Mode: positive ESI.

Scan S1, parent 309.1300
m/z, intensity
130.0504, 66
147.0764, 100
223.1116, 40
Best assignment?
C11H21N2O8+; most likely C11H20N2O8 as [M+H]+. No structure assigned. A better scan would help confirm this. Confidence 0.92. Eluted at 10.4 min. Energy setting: 20.
Peak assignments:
  147.0764 C5H11N2O3+
  130.0504 C5H8NO3+
Candidates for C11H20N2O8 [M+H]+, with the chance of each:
  NC(=O)CCC(NCC1(O)OCC(O)C(O)C1O)C(=O)O: 0.11
  NC(=O)CCC(NCC(=O)C(O)C(O)C(O)CO)C(=O)O: 0.09
  NC(=O)CCC(NC(C=O)C(O)C(O)C(O)CO)C(=O)O (in silico): 0.08
  NC(=O)CCC(NC1OC(CO)C(O)C(O)C1O)C(=O)O: 0.05
  other: 0.67

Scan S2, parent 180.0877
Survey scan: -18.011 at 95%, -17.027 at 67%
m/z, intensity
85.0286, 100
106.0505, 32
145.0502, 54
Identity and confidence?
Best ion formula, uncertain: C6H14NO5+. Confidence 0.90. Eluted at 10.7 min. Energy setting: 20.
Peak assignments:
  145.0502 C6H9O4+ loss of H2O + NH3
  106.0505 C3H8NO3+ loss of C3H6O2
  85.0286 C4H5O2+ loss of C2H9NO3

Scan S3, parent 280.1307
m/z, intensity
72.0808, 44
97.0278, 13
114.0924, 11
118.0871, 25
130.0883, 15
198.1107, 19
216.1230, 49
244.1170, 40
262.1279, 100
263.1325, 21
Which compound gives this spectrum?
Small ions: 130.0883 C6H12NO2+, 118.0871 C5H12NO2+, 72.0808 C4H10N+. No confident formula. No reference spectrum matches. Eluted at 10.5 min. Energy setting: 20.

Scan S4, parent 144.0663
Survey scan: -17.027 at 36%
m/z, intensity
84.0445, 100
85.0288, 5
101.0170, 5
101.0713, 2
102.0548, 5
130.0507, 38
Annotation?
C6H10NO3+; most likely C6H9NO3 as [M+H]+. No structure assigned. A better scan would help confirm this. Confidence 0.90. Eluted at 10.6 min. Energy setting: 20.
Peak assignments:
  130.0507 C5H8NO3+ loss of CH2
  102.0548 C4H8NO2+ loss of C2H2O
  85.0288 C4H5O2+ loss of C2H5NO
  84.0445 C4H6NO+ loss of C2H4O2

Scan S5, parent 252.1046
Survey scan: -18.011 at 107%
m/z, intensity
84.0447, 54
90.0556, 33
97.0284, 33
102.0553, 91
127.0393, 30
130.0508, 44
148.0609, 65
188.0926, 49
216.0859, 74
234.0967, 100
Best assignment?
Best ion formula, uncertain: C9H18NO7+. A better scan would help confirm this. Confidence 0.80. Eluted at 10.6 min. Energy setting: 20.
Peak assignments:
  234.0967 C9H16NO6+ loss of H2O
  216.0859 C9H14NO5+ loss of 2 H2O
  188.0926 C8H14NO4+ loss of CH2O2 + H2O
  148.0609 C5H10NO4+
  130.0508 C5H8NO3+
  127.0393 C6H7O3+
  102.0553 C4H8NO2+
  97.0284 C5H5O2+
  90.0556 C3H8NO2+
  84.0447 C4H6NO+
Candidates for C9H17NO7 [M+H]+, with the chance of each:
  N-(1-deoxy-fructopyranos-1-yl)-alanine betaine, CC(NCC1(O)OCC(O)C(O)C1O)C(=O)O: 0.24
  N-(1-Deoxy-1-fructosyl)alanine, CC(NCC1(O)OC(CO)C(O)C1O)C(=O)O: 0.13
  other: 0.63

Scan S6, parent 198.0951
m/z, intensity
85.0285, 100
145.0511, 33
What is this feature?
Best ion formula, uncertain: C6H16NO6+. Another ion of the same compound would help confirm this. Confidence 0.79. Eluted at 10.6 min. Energy setting: 20.
Peak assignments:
  145.0511 C6H9O4+ loss of 2 H2O + NH3
  85.0285 C4H5O2+

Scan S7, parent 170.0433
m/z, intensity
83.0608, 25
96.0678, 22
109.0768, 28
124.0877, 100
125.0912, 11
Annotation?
Best ion formula, uncertain: C5H9NNaO4+. Some main peaks are unassigned, so the spectrum may be mixed. The spectrum may be mixed. Eluted at 10.6 min. Energy setting: 20.

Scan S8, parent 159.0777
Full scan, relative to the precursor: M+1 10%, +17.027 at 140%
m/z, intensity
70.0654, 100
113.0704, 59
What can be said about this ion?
C6H11N2O3+; most likely C6H10N2O3 as [M+H]+. No structure assigned. Confidence 0.83. Eluted at 10.4 min. Energy setting: 20.
Peak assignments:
  113.0704 C5H9N2O+ loss of CH2O2
  70.0654 C4H8N+ loss of C2H3NO3

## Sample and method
Sample origin: Homo sapiens
Instrument: Bruker Impact II QqTOF
Sample metadata: method: HILIC; SeQuant ZIC-pHILIC Column; Bruker Impact II QqTOF; material: serum; clinical group: compensated NAFLD-related cirrhosis; chromatography: HILIC; SeQuant ZIC-pHILIC Column
Data set: Cirrhosis-related metabolomics study
Accession: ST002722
